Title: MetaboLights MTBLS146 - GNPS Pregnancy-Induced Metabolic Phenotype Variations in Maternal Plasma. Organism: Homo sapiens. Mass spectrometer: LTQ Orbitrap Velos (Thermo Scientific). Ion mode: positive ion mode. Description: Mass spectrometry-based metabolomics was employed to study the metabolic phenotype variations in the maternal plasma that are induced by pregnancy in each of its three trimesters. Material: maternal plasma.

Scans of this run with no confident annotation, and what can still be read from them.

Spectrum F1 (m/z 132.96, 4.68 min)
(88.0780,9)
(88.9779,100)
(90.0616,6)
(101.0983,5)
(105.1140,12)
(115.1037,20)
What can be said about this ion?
Likely inorganic or metal-containing ion. This scan alone may not settle the call.

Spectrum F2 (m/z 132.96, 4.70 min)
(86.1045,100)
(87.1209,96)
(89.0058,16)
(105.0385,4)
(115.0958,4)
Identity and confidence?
Likely inorganic or metal-containing ion. This scan alone may not settle the call.

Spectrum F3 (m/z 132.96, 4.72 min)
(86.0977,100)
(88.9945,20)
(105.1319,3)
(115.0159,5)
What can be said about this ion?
Likely inorganic or metal-containing ion. This scan alone may not settle the call.

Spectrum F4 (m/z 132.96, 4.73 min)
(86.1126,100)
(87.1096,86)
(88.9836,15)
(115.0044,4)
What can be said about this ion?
Likely inorganic or metal-containing ion. This scan alone may not settle the call.

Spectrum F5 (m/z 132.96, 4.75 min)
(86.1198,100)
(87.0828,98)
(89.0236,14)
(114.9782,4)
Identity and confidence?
Likely inorganic or metal-containing ion. This scan alone may not settle the call.

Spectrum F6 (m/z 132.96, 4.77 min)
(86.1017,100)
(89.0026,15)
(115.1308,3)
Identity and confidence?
Likely inorganic or metal-containing ion. This scan alone may not settle the call.

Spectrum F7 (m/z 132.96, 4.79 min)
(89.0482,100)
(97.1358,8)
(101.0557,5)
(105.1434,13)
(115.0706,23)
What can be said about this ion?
Likely inorganic or metal-containing ion. This scan alone may not settle the call.

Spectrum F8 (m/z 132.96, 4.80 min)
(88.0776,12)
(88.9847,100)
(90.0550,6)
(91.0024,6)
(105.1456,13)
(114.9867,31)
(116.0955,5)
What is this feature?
Likely inorganic or metal-containing ion. This scan alone may not settle the call.
